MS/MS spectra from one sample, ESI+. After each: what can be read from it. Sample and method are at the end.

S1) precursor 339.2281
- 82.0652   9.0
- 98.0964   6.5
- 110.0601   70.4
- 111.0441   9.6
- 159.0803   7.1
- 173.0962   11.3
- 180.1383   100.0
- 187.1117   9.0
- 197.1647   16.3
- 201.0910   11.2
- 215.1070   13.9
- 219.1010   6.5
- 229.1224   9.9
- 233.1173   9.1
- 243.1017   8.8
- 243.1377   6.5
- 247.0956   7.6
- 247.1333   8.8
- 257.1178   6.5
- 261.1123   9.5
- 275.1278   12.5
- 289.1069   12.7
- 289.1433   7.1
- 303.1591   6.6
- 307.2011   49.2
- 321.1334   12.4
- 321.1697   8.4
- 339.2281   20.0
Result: Likely formula C18H30N2O4 ([M+H]+, ion C18H31N2O4+). Estimated probability 0.83. RT = 6.3 min.
Peak formulas, by exact mass: 339.2281: precursor; 307.2011: C17H27N2O3+ (CH4O lost); 247.1333: C15H19O3+ (C3H12N2O lost); 243.1377: C16H19O2+ (C2H12N2O2 lost); 229.1224: C15H17O2+; 197.1647: C11H21N2O+; 180.1383: C11H18NO+; 173.0962: C12H13O+; 159.0803: C11H11O+; 111.0441: C6H7O2+; 110.0601: C6H8NO+; 98.0964: C6H12N+; 82.0652: C5H8N+

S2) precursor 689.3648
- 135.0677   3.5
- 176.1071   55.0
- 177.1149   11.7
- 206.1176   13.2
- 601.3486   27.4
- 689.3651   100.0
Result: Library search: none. Ranked ion formulas (unconfirmed): C36H53N2O11+, score 0.27. RT = 6.4 min

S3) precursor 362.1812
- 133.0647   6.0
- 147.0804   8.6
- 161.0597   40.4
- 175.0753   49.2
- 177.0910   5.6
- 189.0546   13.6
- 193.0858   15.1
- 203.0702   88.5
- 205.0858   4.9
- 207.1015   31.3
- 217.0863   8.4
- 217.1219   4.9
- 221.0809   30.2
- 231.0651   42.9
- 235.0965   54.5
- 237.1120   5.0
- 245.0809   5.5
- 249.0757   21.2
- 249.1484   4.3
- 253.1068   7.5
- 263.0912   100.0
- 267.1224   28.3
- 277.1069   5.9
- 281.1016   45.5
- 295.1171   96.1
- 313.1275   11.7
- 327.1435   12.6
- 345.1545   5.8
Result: [M+NH4]+ of C16H24O8; a weak lead is COC(=O)CC1C2C(OC)OCC2(C)C(C)(C(=O)OC)C1C(=O)O or something close to it. Class: Carboxylic acids and derivatives. Estimated probability 0.51. RT = 6.4 min.
Ranked candidates for C16H24O8 [M+NH4]+: COC(=O)CC1C2C(OC)OCC2(C)C(C)(C(=O)OC)C1C(=O)O 0.10; other 0.90
Peak formulas, by exact mass: 345.1545: C16H25O8+ (NH3 lost); 327.1435: C16H23O7+ (H2O + NH3 lost); 313.1275: C15H21O7+ (CH7NO lost); 295.1171: C15H19O6+ (CH9NO2 lost); 281.1016: C14H17O6+ (C2H11NO2 lost); 277.1069: C15H17O5+ (CH11NO3 lost); 267.1224: C14H19O5+ (C2H9NO3 lost); 263.0912: C14H15O5+ (C2H13NO3 lost); 253.1068: C13H17O5+; 249.1484: C15H21O3+; 249.0757: C13H13O5+; 245.0809: C14H13O4+; 237.1120: C13H17O4+; 235.0965: C13H15O4+; 231.0651: C13H11O4+; 217.1219: C14H17O2+; 217.0863: C13H13O3+; 193.0858: C11H13O3+; 189.0546: C11H9O3+; 177.0910: C11H13O2+; 175.0753: C11H11O2+; 161.0597: C10H9O2+; 147.0804: C10H11O+; 133.0647: C9H9O+

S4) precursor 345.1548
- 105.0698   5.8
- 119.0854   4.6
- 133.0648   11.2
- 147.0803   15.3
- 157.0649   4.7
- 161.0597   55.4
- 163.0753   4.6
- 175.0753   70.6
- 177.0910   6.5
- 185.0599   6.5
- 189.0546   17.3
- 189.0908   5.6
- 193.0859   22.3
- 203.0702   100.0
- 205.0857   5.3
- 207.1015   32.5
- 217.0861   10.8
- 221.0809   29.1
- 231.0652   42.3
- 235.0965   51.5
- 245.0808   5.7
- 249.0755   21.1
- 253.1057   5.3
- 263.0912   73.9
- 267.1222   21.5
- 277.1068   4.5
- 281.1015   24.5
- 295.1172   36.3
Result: Likely formula C16H24O8 ([M+H]+, ion C16H25O8+). Estimated probability 0.99. RT = 6.4 min.
Peak formulas, by exact mass: 295.1172: C15H19O6+ (CH6O2 lost); 281.1015: C14H17O6+ (C2H8O2 lost); 277.1068: C15H17O5+ (CH8O3 lost); 267.1222: C14H19O5+ (C2H6O3 lost); 263.0912: C14H15O5+ (C2H10O3 lost); 249.0755: C13H13O5+ (C3H12O3 lost); 245.0808: C14H13O4+; 235.0965: C13H15O4+; 231.0652: C13H11O4+; 217.0861: C13H13O3+; 207.1015: C12H15O3+; 193.0859: C11H13O3+; 189.0908: C12H13O2+; 189.0546: C11H9O3+; 185.0599: C12H9O2+; 177.0910: C11H13O2+; 175.0753: C11H11O2+; 163.0753: C10H11O2+; 161.0597: C10H9O2+; 157.0649: C11H9O+; 147.0803: C10H11O+; 133.0648: C9H9O+; 119.0854: C9H11+; 105.0698: C8H9+

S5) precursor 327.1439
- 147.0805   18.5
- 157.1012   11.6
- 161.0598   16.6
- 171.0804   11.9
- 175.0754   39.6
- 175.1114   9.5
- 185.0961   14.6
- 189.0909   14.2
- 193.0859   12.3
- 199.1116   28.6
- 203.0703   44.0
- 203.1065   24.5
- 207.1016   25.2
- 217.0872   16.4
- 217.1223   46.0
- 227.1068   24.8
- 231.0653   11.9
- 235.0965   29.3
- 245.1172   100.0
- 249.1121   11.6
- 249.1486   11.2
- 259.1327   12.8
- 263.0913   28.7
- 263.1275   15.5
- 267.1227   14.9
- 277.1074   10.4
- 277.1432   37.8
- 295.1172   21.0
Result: Ion formula probably C16H23O7+. Estimated probability 0.84. RT = 6.5 min.
Peak formulas, by exact mass: 295.1172: C15H19O6+ (CH4O lost); 277.1074: C15H17O5+ (CH6O2 lost); 267.1227: C14H19O5+ (C2H4O2 lost); 263.1275: C15H19O4+ (CH2O2 + H2O lost); 263.0913: C14H15O5+ (C2H8O2 lost); 249.1486: C15H21O3+ (CH2O4 lost); 249.1121: C14H17O4+ (C2H6O3 lost); 245.1172: C15H17O3+ (CH6O4 lost); 235.0965: C13H15O4+ (C3H8O3 lost); 231.0653: C13H11O4+ (C3H12O3 lost); 227.1068: C15H15O2+; 217.1223: C14H17O2+; 207.1016: C12H15O3+; 203.1065: C13H15O2+; 199.1116: C14H15O+; 193.0859: C11H13O3+; 189.0909: C12H13O2+; 185.0961: C13H13O+; 175.1114: C12H15O+; 175.0754: C11H11O2+; 171.0804: C12H11O+; 161.0598: C10H9O2+; 157.1012: C12H13+; 147.0805: C10H11O+

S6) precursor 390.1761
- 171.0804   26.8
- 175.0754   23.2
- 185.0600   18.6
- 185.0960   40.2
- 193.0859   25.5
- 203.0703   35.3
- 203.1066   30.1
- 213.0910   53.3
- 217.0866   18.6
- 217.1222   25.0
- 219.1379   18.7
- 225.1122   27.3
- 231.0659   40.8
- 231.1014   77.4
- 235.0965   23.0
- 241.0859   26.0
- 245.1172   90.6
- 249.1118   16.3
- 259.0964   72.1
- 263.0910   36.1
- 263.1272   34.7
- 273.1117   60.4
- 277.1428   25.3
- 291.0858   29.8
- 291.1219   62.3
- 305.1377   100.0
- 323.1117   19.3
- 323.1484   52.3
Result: Likely formula C17H24O9 ([M+NH4]+, ion C17H28NO9+). Estimated probability 0.74. RT = 6.6 min.
Ranked candidates for C17H24O9 [M+NH4]+: O=C(O)CCC1(CCC(=O)O)CCC(CCC(=O)O)(CCC(=O)O)C1=O 0.08; O=C(O)CCC1(CCC(=O)O)CCC(=O)C1(CCC(=O)O)CCC(=O)O 0.05; other 0.87
Peak formulas, by exact mass: 323.1117: C16H19O7+ (CH9NO2 lost); 291.1219: C16H19O5+ (CH9NO4 lost); 291.0858: C15H15O6+ (C2H13NO3 lost); 277.1428: C16H21O4+; 273.1117: C16H17O4+; 263.1272: C15H19O4+; 263.0910: C14H15O5+; 259.0964: C15H15O4+; 249.1118: C14H17O4+; 245.1172: C15H17O3+; 241.0859: C15H13O3+; 231.1014: C14H15O3+; 225.1122: C12H17O4+; 219.1379: C14H19O2+; 217.1222: C14H17O2+; 213.0910: C14H13O2+; 203.1066: C13H15O2+; 203.0703: C12H11O3+; 193.0859: C11H13O3+; 185.0960: C13H13O+; 185.0600: C12H9O2+; 175.0754: C11H11O2+; 171.0804: C12H11O+

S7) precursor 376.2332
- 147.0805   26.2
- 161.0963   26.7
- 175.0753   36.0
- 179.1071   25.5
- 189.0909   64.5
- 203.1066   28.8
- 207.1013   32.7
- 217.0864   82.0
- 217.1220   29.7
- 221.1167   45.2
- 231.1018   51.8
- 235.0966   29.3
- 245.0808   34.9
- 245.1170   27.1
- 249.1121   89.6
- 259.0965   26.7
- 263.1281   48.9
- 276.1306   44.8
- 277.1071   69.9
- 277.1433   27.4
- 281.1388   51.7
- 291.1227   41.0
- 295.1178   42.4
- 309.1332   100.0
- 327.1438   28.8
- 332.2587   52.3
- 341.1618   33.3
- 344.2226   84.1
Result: Likely calcium adduct ion: CaC13H37N4O4Na+. Estimated probability 0.65. RT = 6.6 min

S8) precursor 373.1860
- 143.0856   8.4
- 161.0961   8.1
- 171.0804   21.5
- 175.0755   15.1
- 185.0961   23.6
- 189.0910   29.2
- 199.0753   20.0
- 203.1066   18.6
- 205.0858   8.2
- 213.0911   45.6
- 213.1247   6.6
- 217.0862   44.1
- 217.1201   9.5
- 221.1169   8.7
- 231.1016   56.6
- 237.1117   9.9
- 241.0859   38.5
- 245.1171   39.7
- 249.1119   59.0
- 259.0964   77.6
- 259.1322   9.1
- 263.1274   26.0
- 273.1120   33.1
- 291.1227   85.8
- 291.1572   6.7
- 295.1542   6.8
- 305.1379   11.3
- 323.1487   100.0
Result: Likely formula C18H28O8 ([M+H]+, ion C18H29O8+). Estimated probability 0.75. RT = 6.6 min.
Peak formulas, by exact mass: 323.1487: C17H23O6+ (CH6O2 lost); 305.1379: C17H21O5+ (CH8O3 lost); 295.1542: C16H23O5+ (C2H6O3 lost); 291.1227: C16H19O5+ (C2H10O3 lost); 273.1120: C16H17O4+; 263.1274: C15H19O4+; 259.1322: C16H19O3+; 259.0964: C15H15O4+; 245.1171: C15H17O3+; 241.0859: C15H13O3+; 237.1117: C13H17O4+; 221.1169: C13H17O3+; 205.0858: C12H13O3+; 203.1066: C13H15O2+; 199.0753: C13H11O2+; 189.0910: C12H13O2+; 185.0961: C13H13O+; 175.0755: C11H11O2+; 171.0804: C12H11O+; 161.0961: C11H13O+; 143.0856: C11H11+

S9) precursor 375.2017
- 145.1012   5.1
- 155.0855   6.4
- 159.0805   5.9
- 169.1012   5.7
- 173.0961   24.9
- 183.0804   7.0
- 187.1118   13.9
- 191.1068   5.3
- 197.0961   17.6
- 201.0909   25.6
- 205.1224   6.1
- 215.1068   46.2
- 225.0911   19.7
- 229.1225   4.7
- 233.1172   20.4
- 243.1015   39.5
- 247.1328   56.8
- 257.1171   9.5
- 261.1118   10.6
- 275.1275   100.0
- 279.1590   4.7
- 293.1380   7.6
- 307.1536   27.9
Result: Likely formula C18H30O8 ([M+H]+, ion C18H31O8+). Estimated probability 0.88. RT = 6.6 min.
Peak formulas, by exact mass: 307.1536: C17H23O5+ (CH8O3 lost); 293.1380: C16H21O5+ (C2H10O3 lost); 279.1590: C16H23O4+ (C2H8O4 lost); 275.1275: C16H19O4+; 261.1118: C15H17O4+; 257.1171: C16H17O3+; 247.1328: C15H19O3+; 243.1015: C15H15O3+; 229.1225: C15H17O2+; 205.1224: C13H17O2+; 201.0909: C13H13O2+; 197.0961: C14H13O+; 191.1068: C12H15O2+; 187.1118: C13H15O+; 183.0804: C13H11O+; 173.0961: C12H13O+; 169.1012: C13H13+; 159.0805: C11H11O+; 155.0855: C12H11+

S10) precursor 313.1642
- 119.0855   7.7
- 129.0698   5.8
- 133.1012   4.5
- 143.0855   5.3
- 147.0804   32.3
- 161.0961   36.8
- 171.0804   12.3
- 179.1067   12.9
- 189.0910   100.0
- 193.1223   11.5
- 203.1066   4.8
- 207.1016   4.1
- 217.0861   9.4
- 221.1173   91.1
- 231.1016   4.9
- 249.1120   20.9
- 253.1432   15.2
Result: Likely formula C16H24O6 ([M+H]+, ion C16H25O6+). Estimated probability 0.97. RT = 6.7 min.
Peak formulas, by exact mass: 253.1432: C14H21O4+ (C2H4O2 lost); 249.1120: C14H17O4+ (C2H8O2 lost); 231.1016: C14H15O3+ (C2H10O3 lost); 221.1173: C13H17O3+ (C3H8O3 lost); 217.0861: C13H13O3+ (C3H12O3 lost); 207.1016: C12H15O3+; 203.1066: C13H15O2+; 193.1223: C12H17O2+; 179.1067: C11H15O2+; 171.0804: C12H11O+; 161.0961: C11H13O+; 147.0804: C10H11O+; 143.0855: C11H11+; 133.1012: C10H13+; 129.0698: C10H9+; 119.0855: C9H11+

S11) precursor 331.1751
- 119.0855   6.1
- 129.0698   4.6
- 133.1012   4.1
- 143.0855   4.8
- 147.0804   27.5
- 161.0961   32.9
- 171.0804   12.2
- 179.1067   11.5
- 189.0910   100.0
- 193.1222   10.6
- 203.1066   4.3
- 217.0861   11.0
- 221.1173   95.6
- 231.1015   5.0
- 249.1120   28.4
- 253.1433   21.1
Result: Likely formula C16H26O7 ([M+H]+, ion C16H27O7+). Estimated probability 0.95. RT = 6.7 min.
Peak formulas, by exact mass: 253.1433: C14H21O4+ (C2H6O3 lost); 249.1120: C14H17O4+ (C2H10O3 lost); 231.1015: C14H15O3+; 221.1173: C13H17O3+; 217.0861: C13H13O3+; 203.1066: C13H15O2+; 193.1222: C12H17O2+; 179.1067: C11H15O2+; 171.0804: C12H11O+; 161.0961: C11H13O+; 147.0804: C10H11O+; 143.0855: C11H11+; 133.1012: C10H13+; 129.0698: C10H9+; 119.0855: C9H11+

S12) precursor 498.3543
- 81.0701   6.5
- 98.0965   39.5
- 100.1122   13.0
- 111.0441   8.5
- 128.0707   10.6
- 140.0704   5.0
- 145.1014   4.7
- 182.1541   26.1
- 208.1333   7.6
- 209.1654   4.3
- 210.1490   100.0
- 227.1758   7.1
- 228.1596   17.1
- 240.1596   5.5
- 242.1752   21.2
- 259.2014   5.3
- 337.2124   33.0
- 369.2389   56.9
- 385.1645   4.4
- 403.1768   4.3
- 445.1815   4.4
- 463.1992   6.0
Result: Likely formula C26H47N3O6 ([M+H]+, ion C26H48N3O6+). Estimated probability 0.72. RT = 6.7 min.
Peak formulas, by exact mass: 369.2389: C19H33N2O5+; 337.2124: C18H29N2O4+; 259.2014: C13H27N2O3+; 242.1752: C13H24NO3+; 240.1596: C13H22NO3+; 228.1596: C12H22NO3+; 227.1758: C12H23N2O2+; 210.1490: C12H20NO2+; 209.1654: C12H21N2O+; 208.1333: C12H18NO2+; 182.1541: C11H20NO+; 140.0704: C7H10NO2+; 128.0707: C6H10NO2+; 111.0441: C6H7O2+; 100.1122: C6H14N+; 98.0965: C6H12N+; 81.0701: C6H9+

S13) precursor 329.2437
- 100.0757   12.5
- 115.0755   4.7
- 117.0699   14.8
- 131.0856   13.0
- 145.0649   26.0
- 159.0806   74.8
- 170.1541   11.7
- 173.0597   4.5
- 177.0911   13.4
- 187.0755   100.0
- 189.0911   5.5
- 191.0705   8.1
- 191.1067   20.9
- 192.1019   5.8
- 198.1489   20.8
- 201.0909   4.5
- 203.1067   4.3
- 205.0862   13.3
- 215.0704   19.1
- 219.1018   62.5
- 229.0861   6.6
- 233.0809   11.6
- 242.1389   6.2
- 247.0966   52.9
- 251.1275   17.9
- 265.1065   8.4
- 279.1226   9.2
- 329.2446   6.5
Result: The ion is C17H33N2O4+. A better scan would help confirm this. Some main peaks are unassigned, so the spectrum may be mixed. RT = 6.7 min

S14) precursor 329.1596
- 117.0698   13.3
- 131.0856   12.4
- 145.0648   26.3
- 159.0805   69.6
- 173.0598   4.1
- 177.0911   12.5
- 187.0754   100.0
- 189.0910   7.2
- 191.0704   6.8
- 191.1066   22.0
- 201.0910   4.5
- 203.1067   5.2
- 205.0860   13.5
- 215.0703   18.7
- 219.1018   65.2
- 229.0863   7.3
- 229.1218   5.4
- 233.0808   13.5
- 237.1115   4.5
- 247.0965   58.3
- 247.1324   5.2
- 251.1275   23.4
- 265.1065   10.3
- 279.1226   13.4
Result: Likely formula C16H24O7 ([M+H]+, ion C16H25O7+). Estimated probability 0.94. RT = 6.8 min.
Peak formulas, by exact mass: 279.1226: C15H19O5+ (CH6O2 lost); 265.1065: C14H17O5+ (C2H8O2 lost); 251.1275: C14H19O4+ (C2H6O3 lost); 247.1324: C15H19O3+ (CH6O4 lost); 247.0965: C14H15O4+ (C2H10O3 lost); 237.1115: C13H17O4+ (C3H8O3 lost); 233.0808: C13H13O4+ (C3H12O3 lost); 229.1218: C15H17O2+; 229.0863: C14H13O3+; 219.1018: C13H15O3+; 215.0703: C13H11O3+; 203.1067: C13H15O2+; 201.0910: C13H13O2+; 191.1066: C12H15O2+; 177.0911: C11H13O2+; 173.0598: C11H9O2+; 159.0805: C11H11O+; 145.0648: C10H9O+; 131.0856: C10H11+; 117.0698: C9H9+

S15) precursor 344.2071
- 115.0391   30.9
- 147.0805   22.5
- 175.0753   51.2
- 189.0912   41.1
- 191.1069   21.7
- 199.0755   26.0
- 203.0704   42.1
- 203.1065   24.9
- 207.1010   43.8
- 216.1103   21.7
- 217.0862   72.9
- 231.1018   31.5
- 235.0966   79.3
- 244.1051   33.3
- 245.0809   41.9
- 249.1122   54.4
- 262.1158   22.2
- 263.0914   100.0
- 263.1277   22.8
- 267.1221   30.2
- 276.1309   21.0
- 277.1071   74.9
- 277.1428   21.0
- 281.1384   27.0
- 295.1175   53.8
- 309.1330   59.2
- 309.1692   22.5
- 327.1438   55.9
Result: Ion formula probably C17H30NO6+. Another ion of the same compound would help confirm this. Some main peaks are unassigned, so the spectrum may be mixed. RT = 6.9 min

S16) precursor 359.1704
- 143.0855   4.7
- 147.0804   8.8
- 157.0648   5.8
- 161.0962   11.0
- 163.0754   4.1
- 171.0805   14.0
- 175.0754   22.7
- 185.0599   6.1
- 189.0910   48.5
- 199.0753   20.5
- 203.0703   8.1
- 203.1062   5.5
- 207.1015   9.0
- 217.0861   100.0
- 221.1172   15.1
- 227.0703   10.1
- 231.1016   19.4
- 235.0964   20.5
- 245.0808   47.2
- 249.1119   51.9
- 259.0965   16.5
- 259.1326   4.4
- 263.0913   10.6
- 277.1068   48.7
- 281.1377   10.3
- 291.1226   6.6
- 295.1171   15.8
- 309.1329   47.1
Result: Likely formula C17H26O8 ([M+H]+, ion C17H27O8+). Estimated probability 0.90. RT = 6.9 min.
Peak formulas, by exact mass: 309.1329: C16H21O6+ (CH6O2 lost); 295.1171: C15H19O6+ (C2H8O2 lost); 291.1226: C16H19O5+ (CH8O3 lost); 281.1377: C15H21O5+ (C2H6O3 lost); 277.1068: C15H17O5+ (C2H10O3 lost); 263.0913: C14H15O5+ (C3H12O3 lost); 259.1326: C16H19O3+; 259.0965: C15H15O4+; 249.1119: C14H17O4+; 245.0808: C14H13O4+; 231.1016: C14H15O3+; 227.0703: C14H11O3+; 221.1172: C13H17O3+; 207.1015: C12H15O3+; 189.0910: C12H13O2+; 185.0599: C12H9O2+; 175.0754: C11H11O2+; 171.0805: C12H11O+; 163.0754: C10H11O2+; 161.0962: C11H13O+; 157.0648: C11H9O+; 147.0804: C10H11O+; 143.0855: C11H11+

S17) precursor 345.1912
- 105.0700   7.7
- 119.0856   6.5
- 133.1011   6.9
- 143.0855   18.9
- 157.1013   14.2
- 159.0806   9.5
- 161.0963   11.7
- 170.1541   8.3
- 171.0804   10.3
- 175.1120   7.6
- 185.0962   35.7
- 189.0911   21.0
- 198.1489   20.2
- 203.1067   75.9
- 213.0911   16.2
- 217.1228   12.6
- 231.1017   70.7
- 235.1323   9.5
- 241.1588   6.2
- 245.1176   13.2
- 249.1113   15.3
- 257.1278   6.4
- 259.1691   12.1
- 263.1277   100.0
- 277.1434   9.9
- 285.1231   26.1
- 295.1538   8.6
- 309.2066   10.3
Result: Likely formula C17H28O7 ([M+H]+, ion C17H29O7+). Estimated probability 0.86. RT = 7.0 min.
Peak formulas, by exact mass: 295.1538: C16H23O5+ (CH6O2 lost); 277.1434: C16H21O4+ (CH8O3 lost); 263.1277: C15H19O4+ (C2H10O3 lost); 249.1113: C14H17O4+ (C3H12O3 lost); 245.1176: C15H17O3+; 235.1323: C14H19O3+; 231.1017: C14H15O3+; 217.1228: C14H17O2+; 213.0911: C14H13O2+; 189.0911: C12H13O2+; 185.0962: C13H13O+; 175.1120: C12H15O+; 171.0804: C12H11O+; 161.0963: C11H13O+; 159.0806: C11H11O+; 157.1013: C12H13+; 143.0855: C11H11+; 133.1011: C10H13+; 119.0856: C9H11+; 105.0700: C8H9+

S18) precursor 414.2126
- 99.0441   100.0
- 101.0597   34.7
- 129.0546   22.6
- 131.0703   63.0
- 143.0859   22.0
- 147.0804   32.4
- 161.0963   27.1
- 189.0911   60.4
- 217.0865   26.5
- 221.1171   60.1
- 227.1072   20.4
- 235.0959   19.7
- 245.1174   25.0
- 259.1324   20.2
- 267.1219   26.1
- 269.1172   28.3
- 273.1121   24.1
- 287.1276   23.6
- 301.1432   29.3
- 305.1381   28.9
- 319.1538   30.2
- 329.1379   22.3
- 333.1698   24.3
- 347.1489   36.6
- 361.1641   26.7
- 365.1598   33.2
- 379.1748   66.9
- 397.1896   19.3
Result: Likely formula C20H28O8 ([M+NH4]+, ion C20H32NO8+). A better scan would help confirm this. Estimated probability 0.93. RT = 7.0 min.
Peak formulas, by exact mass: 379.1748: C20H27O7+ (H2O + NH3 lost); 365.1598: C19H25O7+ (CH7NO lost); 361.1641: C20H25O6+ (2 H2O + NH3 lost); 347.1489: C19H23O6+ (CH9NO2 lost); 333.1698: C19H25O5+ (CH7NO3 lost); 329.1379: C19H21O5+ (CH11NO3 lost); 319.1538: C18H23O5+ (C2H9NO3 lost); 305.1381: C17H21O5+; 301.1432: C18H21O4+; 287.1276: C17H19O4+; 269.1172: C17H17O3+; 267.1219: C14H19O5+; 235.0959: C13H15O4+; 227.1072: C15H15O2+; 221.1171: C13H17O3+; 217.0865: C13H13O3+; 189.0911: C12H13O2+; 161.0963: C11H13O+; 147.0804: C10H11O+; 143.0859: C11H11+; 131.0703: C6H11O3+; 129.0546: C6H9O3+; 101.0597: C5H9O2+; 99.0441: C5H7O2+

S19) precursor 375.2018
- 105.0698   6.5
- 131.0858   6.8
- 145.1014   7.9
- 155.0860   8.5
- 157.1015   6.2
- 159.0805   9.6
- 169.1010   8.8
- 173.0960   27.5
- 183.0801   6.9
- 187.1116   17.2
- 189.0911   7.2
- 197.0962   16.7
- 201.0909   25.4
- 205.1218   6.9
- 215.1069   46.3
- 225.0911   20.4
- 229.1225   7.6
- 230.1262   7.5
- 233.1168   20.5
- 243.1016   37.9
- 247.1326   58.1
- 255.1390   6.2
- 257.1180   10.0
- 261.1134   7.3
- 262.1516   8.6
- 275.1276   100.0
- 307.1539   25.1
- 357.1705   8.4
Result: Likely formula C18H30O8 ([M+H]+, ion C18H31O8+). Estimated probability 0.86. RT = 7.0 min.
Peak formulas, by exact mass: 307.1539: C17H23O5+ (CH8O3 lost); 275.1276: C16H19O4+; 257.1180: C16H17O3+; 255.1390: C17H19O2+; 247.1326: C15H19O3+; 243.1016: C15H15O3+; 229.1225: C15H17O2+; 205.1218: C13H17O2+; 201.0909: C13H13O2+; 197.0962: C14H13O+; 189.0911: C12H13O2+; 187.1116: C13H15O+; 183.0801: C13H11O+; 173.0960: C12H13O+; 169.1010: C13H13+; 159.0805: C11H11O+; 157.1015: C12H13+; 155.0860: C12H11+; 131.0858: C10H11+; 105.0698: C8H9+

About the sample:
Source given for the study: environmental samples
Acquired on: Q Exactive
Method: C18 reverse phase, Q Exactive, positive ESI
Extract: solid phase extraction (PPL), methanol
Material: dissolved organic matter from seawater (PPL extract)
Project: Lab ETNP 2017 and 2018
